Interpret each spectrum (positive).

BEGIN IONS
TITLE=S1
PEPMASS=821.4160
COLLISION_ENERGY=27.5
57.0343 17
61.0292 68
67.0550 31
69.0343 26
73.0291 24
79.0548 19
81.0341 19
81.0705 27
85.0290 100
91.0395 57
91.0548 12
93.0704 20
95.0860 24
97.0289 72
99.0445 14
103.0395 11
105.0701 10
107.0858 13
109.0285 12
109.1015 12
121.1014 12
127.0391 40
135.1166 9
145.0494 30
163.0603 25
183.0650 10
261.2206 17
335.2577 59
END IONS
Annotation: Best ion formula, uncertain: C39H65O18+. Confidence 0.56.
Fragment ions: 57.0343 C3H5O+; 61.0292 C2H5O2+; 67.0550 C5H7+; 69.0343 C4H5O+; 73.0291 C3H5O2+; 79.0548 C6H7+; 81.0341 C5H5O+; 81.0705 C6H9+; 85.0290 C4H5O2+; 91.0395 C3H7O3+; 91.0548 C7H7+; 93.0704 C7H9+; 95.0860 C7H11+; 97.0289 C5H5O2+; 99.0445 C5H7O2+; 103.0395 C4H7O3+; 105.0701 C8H9+; 107.0858 C8H11+; 109.0285 C6H5O2+; 109.1015 C8H13+; 121.1014 C9H13+; 127.0391 C6H7O3+; 135.1166 C10H15+; 145.0494 C6H9O4+; 163.0603 C6H11O5+; 183.0650 C9H11O4+

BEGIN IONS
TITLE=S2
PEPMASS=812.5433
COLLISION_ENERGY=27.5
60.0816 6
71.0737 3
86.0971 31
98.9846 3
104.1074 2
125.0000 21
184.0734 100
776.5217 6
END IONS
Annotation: C44H79NO10P+; most likely C44H78NO10P as [M+H]+. No structure assigned. Class: Glycerophospholipids. Confidence 0.72.
Fragment ions: 60.0816 C3H10N+; 86.0971 C5H12N+; 125.0000 C2H6O4P+; 184.0734 C5H15NO4P+; 776.5217 C44H75NO8P+

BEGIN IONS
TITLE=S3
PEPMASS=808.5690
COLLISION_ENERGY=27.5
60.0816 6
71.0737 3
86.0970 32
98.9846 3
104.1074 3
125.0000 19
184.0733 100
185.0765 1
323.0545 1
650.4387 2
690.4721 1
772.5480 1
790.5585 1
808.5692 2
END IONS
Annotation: [M+H]+ of C42H82NO11P; a weak lead is CCCCCCCCCCCCCCCC(=O)OCC(COP(=O)([O-])OCC[N+](C)(C)C)OC(=O)CCCCCCCC1OOC(CCCCCCCC)O1 or something close to it. Class: Glycerophospholipids. Confidence 0.53.
Fragment ions: 60.0816 C3H10N+; 86.0970 C5H12N+; 125.0000 C2H6O4P+; 184.0733 C5H15NO4P+; 808.5692 C42H83NO11P+ precursor
Structure candidates for C42H82NO11P [M+H]+, most likely first: CCCCCCCCCCCCCCCC(=O)OCC(COP(=O)([O-])OCC[N+](C)(C)C)OC(=O)CCCCCCCC1OOC(CCCCCCCC)O1, p=0.33; none of these, p=0.67

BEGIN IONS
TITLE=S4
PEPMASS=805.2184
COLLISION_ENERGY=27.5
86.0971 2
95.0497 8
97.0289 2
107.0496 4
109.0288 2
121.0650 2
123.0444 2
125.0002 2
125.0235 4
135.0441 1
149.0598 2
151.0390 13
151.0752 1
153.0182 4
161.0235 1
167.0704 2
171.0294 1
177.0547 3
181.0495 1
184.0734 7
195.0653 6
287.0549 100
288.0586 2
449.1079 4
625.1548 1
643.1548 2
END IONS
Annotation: Best ion formula, uncertain: C37H41O20+. Confidence 0.81.
Fragment ions: 95.0497 C6H7O+; 107.0496 C7H7O+; 125.0235 C6H5O3+; 151.0390 C8H7O3+; 153.0182 C7H5O4+; 195.0653 C10H11O4+; 287.0549 C15H11O6+; 449.1079 C21H21O11+

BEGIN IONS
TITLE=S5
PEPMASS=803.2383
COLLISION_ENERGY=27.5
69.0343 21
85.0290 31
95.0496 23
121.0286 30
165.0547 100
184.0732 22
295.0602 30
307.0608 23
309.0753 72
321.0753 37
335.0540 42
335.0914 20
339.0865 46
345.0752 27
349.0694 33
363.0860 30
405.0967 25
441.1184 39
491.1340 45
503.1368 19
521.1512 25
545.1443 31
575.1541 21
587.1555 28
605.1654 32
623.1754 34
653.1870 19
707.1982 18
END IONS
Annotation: Neutral losses: C6H12O6 to 623.1754. By mass alone: 95.0496 C6H7O+, 85.0290 C4H5O2+.

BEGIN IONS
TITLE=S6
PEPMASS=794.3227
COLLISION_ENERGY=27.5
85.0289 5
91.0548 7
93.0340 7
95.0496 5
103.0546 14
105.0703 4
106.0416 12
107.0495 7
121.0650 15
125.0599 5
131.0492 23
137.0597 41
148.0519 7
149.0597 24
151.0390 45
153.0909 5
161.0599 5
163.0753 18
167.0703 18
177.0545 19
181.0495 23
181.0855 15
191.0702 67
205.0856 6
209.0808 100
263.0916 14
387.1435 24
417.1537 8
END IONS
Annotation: [M+NH4]+ of C38H48O17; a weak lead is COc1cc(C(O)C(CO)Oc2c(OC)cc(C3OC(c4cc(OC)c(O)c(OC)c4)C4COCC34)cc2OC)ccc1OC1OC(CO)C(O)C(O)C1O or something close to it. Class: Lignan glycosides. Confidence 0.52.
Fragment ions: 85.0289 C4H5O2+; 91.0548 C7H7+; 93.0340 C6H5O+; 95.0496 C6H7O+; 103.0546 C8H7+; 105.0703 C8H9+; 106.0416 C7H6O+•; 107.0495 C7H7O+; 121.0650 C8H9O+; 125.0599 C7H9O2+; 131.0492 C9H7O+; 137.0597 C8H9O2+; 149.0597 C9H9O2+; 151.0390 C8H7O3+; 153.0909 C9H13O2+; 161.0599 C10H9O2+; 163.0753 C10H11O2+; 167.0703 C9H11O3+; 177.0545 C10H9O3+; 181.0495 C9H9O4+; 181.0855 C10H13O3+; 191.0702 C11H11O3+; 205.0856 C12H13O3+; 209.0808 C11H13O4+; 263.0916 C14H15O5+; 387.1435 C21H23O7+

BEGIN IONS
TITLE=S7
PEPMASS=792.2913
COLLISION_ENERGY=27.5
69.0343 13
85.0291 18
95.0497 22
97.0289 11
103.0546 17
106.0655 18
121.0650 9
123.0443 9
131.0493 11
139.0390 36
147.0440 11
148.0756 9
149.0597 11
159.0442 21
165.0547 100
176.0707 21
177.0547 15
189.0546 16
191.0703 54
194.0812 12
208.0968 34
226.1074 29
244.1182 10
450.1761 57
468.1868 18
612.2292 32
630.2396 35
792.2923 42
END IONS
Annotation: C34H50NO20+; most likely C34H49NO20 as [M+H]+. No structure assigned. Confidence 0.78.
Fragment ions: 69.0343 C4H5O+; 85.0291 C4H5O2+; 95.0497 C6H7O+; 97.0289 C5H5O2+; 103.0546 C8H7+; 106.0655 C7H8N+; 121.0650 C8H9O+; 123.0443 C7H7O2+; 131.0493 C9H7O+; 139.0390 C7H7O3+; 147.0440 C9H7O2+; 148.0756 C9H10NO+; 149.0597 C9H9O2+; 159.0442 C10H7O2+; 165.0547 C9H9O3+; 176.0707 C10H10NO2+; 177.0547 C10H9O3+; 189.0546 C11H9O3+; 191.0703 C11H11O3+; 194.0812 C10H12NO3+; 208.0968 C11H14NO3+; 226.1074 C11H16NO4+; 244.1182 C11H18NO5+; 450.1761 C22H28NO9+; 468.1868 C22H30NO10+; 612.2292 C28H38NO14+; 630.2396 C28H40NO15+; 792.2923 C34H50NO20+ precursor

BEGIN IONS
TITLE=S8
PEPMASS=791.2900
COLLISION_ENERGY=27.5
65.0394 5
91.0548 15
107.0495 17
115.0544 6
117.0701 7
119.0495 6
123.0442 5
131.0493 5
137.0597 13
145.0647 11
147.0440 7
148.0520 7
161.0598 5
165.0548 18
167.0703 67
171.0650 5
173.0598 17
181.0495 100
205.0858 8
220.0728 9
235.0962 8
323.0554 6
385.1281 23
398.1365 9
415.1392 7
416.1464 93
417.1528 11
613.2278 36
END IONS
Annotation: Best ion formula, uncertain: C42H47O15+. Confidence 0.74.
Fragment ions: 65.0394 C5H5+; 91.0548 C7H7+; 107.0495 C7H7O+; 115.0544 C9H7+; 117.0701 C9H9+; 119.0495 C8H7O+; 123.0442 C7H7O2+; 131.0493 C9H7O+; 137.0597 C8H9O2+; 145.0647 C10H9O+; 147.0440 C9H7O2+; 161.0598 C10H9O2+; 165.0548 C9H9O3+; 167.0703 C9H11O3+; 171.0650 C8H11O4+; 173.0598 C11H9O2+; 181.0495 C9H9O4+; 205.0858 C12H13O3+; 235.0962 C13H15O4+; 323.0554 C18H11O6+; 385.1281 C21H21O7+; 415.1392 C22H23O8+; 416.1464 C22H24O8+•; 613.2278 C32H37O12+

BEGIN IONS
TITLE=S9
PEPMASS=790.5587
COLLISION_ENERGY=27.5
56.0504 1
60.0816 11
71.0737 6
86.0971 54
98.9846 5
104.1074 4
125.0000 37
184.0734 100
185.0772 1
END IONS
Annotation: Tentatively the lipid PC 34:2;O2 (C42H80NO10P, [M+H]+). Confidence 0.64.
Fragment ions: 60.0816 C3H10N+; 86.0971 C5H12N+; 98.9846 H4O4P+; 104.1074 C5H14NO+; 125.0000 C2H6O4P+; 184.0734 C5H15NO4P+

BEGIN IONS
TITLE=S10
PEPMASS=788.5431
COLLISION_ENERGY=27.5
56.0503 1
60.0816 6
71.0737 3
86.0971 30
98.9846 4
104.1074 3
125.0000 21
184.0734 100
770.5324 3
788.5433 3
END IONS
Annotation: Likely the lipid PS 36:2 (C42H78NO10P, [M+H]+). Confidence 0.83.
Fragment ions: 60.0816 C3H10N+; 86.0971 C5H12N+; 125.0000 C2H6O4P+; 184.0734 C5H15NO4P+; 788.5433 C42H79NO10P+ precursor

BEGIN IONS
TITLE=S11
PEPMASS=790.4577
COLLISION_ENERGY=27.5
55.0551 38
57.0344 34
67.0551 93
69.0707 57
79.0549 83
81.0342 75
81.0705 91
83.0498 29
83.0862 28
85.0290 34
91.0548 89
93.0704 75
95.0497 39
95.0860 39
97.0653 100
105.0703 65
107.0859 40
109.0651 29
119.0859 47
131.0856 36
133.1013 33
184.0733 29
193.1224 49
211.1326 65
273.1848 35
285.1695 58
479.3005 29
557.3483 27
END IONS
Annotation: By mass alone: 133.1013 C10H13+, 131.0856 C10H11+, 119.0859 C9H11+, 109.0651 C7H9O+, 107.0859 C8H11+, 105.0703 C8H9+, 97.0653 C6H9O+, 95.0860 C7H11+, 95.0497 C6H7O+, 93.0704 C7H9+, 91.0548 C7H7+, 85.0290 C4H5O2+, 83.0862 C6H11+, 83.0498 C5H7O+, 81.0705 C6H9+, 81.0342 C5H5O+, 79.0549 C6H7+.

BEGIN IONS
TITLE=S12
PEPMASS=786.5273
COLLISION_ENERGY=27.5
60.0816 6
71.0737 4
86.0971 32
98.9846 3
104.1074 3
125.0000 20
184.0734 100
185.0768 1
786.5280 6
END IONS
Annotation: Likely the lipid PC 34:4;O2 (C42H76NO10P, [M+H]+). Confidence 0.80.
Fragment ions: 60.0816 C3H10N+; 86.0971 C5H12N+; 125.0000 C2H6O4P+; 184.0734 C5H15NO4P+; 786.5280 C42H77NO10P+ precursor

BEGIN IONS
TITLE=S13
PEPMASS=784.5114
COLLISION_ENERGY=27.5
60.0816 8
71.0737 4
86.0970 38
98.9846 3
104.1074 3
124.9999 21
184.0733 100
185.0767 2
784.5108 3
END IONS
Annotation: Tentatively the lipid PC 34:5;O2 (C42H74NO10P, [M+H]+). Confidence 0.60.
Fragment ions: 60.0816 C3H10N+; 86.0970 C5H12N+; 124.9999 C2H6O4P+; 184.0733 C5H15NO4P+; 784.5108 C42H75NO10P+ precursor

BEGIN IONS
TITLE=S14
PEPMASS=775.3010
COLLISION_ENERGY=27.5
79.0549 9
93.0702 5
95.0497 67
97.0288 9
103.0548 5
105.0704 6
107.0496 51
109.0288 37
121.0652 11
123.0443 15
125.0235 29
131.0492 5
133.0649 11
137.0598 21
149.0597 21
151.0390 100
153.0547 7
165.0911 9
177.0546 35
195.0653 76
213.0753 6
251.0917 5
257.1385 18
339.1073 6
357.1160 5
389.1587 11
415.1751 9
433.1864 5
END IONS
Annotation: By mass alone: 153.0547 C8H9O3+, 125.0235 C6H5O3+, 123.0443 C7H7O2+, 121.0652 C8H9O+, 109.0288 C6H5O2+, 107.0496 C7H7O+, 105.0704 C8H9+, 103.0548 C8H7+, 97.0288 C5H5O2+, 95.0497 C6H7O+, 93.0702 C7H9+, 79.0549 C6H7+.

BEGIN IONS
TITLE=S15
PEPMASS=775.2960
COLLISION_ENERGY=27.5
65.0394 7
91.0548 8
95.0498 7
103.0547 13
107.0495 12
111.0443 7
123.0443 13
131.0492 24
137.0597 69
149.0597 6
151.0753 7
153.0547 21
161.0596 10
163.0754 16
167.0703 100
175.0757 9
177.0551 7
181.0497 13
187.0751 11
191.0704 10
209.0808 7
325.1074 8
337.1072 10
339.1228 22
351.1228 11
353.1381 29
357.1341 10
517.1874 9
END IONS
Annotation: By mass alone: 153.0547 C8H9O3+, 123.0443 C7H7O2+, 111.0443 C6H7O2+, 107.0495 C7H7O+, 103.0547 C8H7+, 95.0498 C6H7O+, 91.0548 C7H7+.

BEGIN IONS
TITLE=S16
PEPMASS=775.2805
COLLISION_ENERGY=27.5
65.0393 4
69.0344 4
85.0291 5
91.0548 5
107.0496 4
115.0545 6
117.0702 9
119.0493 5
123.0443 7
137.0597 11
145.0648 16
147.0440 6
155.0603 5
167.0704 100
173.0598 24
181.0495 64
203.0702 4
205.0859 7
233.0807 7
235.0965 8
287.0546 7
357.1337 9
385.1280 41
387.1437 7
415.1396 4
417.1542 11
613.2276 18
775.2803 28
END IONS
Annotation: C38H47O17+; most likely C38H46O17 as [M+H]+. No structure assigned. Class: Lignan glycosides. Confidence 0.81.
Fragment ions: 85.0291 C4H5O2+; 91.0548 C7H7+; 115.0545 C9H7+; 117.0702 C9H9+; 119.0493 C8H7O+; 123.0443 C7H7O2+; 137.0597 C8H9O2+; 145.0648 C10H9O+; 147.0440 C9H7O2+; 167.0704 C9H11O3+; 173.0598 C11H9O2+; 181.0495 C9H9O4+; 203.0702 C12H11O3+; 205.0859 C12H13O3+; 233.0807 C13H13O4+; 235.0965 C13H15O4+; 357.1337 C20H21O6+; 385.1280 C21H21O7+; 387.1437 C21H23O7+; 415.1396 C22H23O8+; 417.1542 C22H25O8+; 613.2276 C32H37O12+; 775.2803 C38H47O17+ precursor

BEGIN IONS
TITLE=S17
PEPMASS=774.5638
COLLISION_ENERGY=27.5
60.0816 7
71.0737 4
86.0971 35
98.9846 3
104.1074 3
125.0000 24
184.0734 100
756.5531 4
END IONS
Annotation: C42H81NO9P+; most likely C42H80NO9P as [M+H]+. No structure assigned. Class: Glycerophospholipids. Confidence 0.88.
Fragment ions: 60.0816 C3H10N+; 86.0971 C5H12N+; 125.0000 C2H6O4P+; 184.0734 C5H15NO4P+

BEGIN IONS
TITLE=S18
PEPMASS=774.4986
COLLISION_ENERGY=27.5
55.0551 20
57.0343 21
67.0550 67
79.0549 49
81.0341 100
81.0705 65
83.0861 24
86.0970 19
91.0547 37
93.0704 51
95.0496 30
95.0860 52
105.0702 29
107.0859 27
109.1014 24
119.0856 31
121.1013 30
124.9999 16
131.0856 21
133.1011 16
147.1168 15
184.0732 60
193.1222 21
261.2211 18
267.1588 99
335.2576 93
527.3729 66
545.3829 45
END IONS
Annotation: By mass alone: 147.1168 C11H15+, 133.1011 C10H13+, 131.0856 C10H11+, 121.1013 C9H13+, 119.0856 C9H11+, 109.1014 C8H13+, 107.0859 C8H11+, 105.0702 C8H9+, 95.0860 C7H11+, 95.0496 C6H7O+, 93.0704 C7H9+, 91.0547 C7H7+, 86.0970 C5H12N+, 83.0861 C6H11+, 81.0705 C6H9+, 81.0341 C5H5O+, 79.0549 C6H7+.

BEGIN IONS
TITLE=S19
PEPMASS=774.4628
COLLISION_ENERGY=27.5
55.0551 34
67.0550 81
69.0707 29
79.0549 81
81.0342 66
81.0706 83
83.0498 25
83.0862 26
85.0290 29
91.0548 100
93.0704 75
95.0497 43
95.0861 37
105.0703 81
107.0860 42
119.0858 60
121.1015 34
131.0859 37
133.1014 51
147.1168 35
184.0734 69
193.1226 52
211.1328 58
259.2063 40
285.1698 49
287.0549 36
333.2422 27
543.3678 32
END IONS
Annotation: By mass alone: 147.1168 C11H15+, 133.1014 C10H13+, 131.0859 C10H11+, 121.1015 C9H13+, 119.0858 C9H11+, 107.0860 C8H11+, 105.0703 C8H9+, 95.0861 C7H11+, 95.0497 C6H7O+, 93.0704 C7H9+, 91.0548 C7H7+, 85.0290 C4H5O2+, 83.0862 C6H11+, 83.0498 C5H7O+, 81.0342 C5H5O+.

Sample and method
Study organism: Lonicera japonica
MS platform: Q Exactive
Study: Reference metabolome of Lonicera japonica, several tissues, redundant spectra removed
